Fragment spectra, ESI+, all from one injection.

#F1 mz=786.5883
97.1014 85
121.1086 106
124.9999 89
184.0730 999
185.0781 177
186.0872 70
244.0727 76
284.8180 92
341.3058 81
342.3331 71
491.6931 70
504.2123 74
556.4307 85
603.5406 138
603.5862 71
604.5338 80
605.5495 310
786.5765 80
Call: Small ions: 97.1014 C7H13+. Retention 13.0 min.

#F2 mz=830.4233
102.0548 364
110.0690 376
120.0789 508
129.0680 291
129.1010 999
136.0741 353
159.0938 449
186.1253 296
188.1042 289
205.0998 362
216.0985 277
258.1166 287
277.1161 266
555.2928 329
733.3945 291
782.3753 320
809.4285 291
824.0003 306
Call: Small ions: 102.0548 C4H8NO2+. Retention 7.5 min.

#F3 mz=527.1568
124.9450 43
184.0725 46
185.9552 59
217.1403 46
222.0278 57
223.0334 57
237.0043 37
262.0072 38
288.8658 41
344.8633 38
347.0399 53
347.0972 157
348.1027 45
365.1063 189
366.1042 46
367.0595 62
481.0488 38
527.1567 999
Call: Ion C18H32NaO16+, likely [M+Na]+ of C18H32O16; structure open. Retention 0.3 min.

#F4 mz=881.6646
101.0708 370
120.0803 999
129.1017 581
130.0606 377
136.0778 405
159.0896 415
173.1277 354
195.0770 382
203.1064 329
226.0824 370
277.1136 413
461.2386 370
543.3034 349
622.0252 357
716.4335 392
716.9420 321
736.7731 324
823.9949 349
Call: Small ions: 120.0803 C8H10N+, 101.0708 C4H9N2O+. Retention 7.4 min.

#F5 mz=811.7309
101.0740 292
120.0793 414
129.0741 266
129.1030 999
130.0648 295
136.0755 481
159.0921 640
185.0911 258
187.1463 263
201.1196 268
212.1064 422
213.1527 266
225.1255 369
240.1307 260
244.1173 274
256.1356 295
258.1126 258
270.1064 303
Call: Small ions: 130.0648 C9H8N+, 129.1030 C6H13N2O+. Retention 6.7 min.

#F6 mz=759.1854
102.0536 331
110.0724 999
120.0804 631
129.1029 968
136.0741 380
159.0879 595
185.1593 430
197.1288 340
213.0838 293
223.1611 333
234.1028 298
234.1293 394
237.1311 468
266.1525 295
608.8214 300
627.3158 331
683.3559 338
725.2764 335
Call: Small ions: 129.1029 C6H13N2O+, 120.0804 C8H10N+, 102.0536 C4H8NO2+. Retention 7.1 min.

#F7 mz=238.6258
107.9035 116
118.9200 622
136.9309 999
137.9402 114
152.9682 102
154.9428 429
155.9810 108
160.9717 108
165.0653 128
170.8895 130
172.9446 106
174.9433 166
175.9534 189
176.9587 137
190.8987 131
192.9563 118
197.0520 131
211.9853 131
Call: No annotation. Retention 8.8 min.

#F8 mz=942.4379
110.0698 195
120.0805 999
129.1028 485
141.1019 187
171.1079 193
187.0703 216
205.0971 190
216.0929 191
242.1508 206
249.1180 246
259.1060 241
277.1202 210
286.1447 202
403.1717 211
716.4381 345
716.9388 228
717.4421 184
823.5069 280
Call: Small ions: 129.1028 C6H13N2O+, 120.0805 C8H10N+. Retention 7.1 min.

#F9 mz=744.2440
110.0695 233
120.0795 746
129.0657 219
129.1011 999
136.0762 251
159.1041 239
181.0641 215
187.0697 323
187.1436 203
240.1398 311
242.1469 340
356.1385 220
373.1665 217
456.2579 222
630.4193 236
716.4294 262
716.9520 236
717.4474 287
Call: Small ions: 136.0762 C8H10NO+. Retention 6.9 min.

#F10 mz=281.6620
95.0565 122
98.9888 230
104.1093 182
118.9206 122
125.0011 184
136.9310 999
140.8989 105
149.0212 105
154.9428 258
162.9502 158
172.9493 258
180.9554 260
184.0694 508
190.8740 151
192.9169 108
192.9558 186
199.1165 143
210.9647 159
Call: Reads as inorganic or metal-containing ion. A better scan would help confirm this. Retention 9.4 min.

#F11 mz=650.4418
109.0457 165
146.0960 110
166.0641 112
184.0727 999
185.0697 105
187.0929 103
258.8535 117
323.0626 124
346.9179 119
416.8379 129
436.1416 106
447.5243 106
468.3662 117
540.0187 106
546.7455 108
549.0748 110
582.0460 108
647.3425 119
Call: Best ion formula, uncertain: C33H65NO9P+. A better scan would help confirm this. Retention 10.0 min.

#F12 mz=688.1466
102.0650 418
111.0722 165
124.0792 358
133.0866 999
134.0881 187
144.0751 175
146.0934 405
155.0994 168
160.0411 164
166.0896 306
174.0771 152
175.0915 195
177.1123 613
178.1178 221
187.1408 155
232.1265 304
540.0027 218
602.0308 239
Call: Small ions: 144.0751 C5H10N3O2+, 102.0650 C3H8N3O+. Retention 6.0 min.

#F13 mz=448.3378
100.0807 58
128.0708 145 C6H10NO2+
130.0821 106
135.0775 61
143.0637 59
147.1270 73
250.1223 72
255.2059 90
273.2122 113
298.1838 65
323.2393 69
346.1983 71
359.2449 97
381.4307 75
429.3311 98
430.3289 999 C27H44NO3+
431.3351 493
432.3269 61
Call: Ion formula C27H46NO4+; adduct and structure open. Class: Steroids and steroid derivatives. A better scan would help confirm this. Retention 5.3 min.

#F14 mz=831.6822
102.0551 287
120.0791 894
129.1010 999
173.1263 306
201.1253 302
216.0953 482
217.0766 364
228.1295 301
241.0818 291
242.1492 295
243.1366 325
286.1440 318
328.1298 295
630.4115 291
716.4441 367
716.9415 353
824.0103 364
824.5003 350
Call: Small ions: 102.0551 C4H8NO2+. Retention 7.0 min.

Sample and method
Species: Homo sapiens
Instrument: maXis
Study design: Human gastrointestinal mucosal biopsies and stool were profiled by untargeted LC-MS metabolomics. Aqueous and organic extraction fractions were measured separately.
Method: aqueous extract, maXis
Material: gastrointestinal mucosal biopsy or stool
Data set: Human dataset
Keywords: Human, Gastrointestinal tract
Accession: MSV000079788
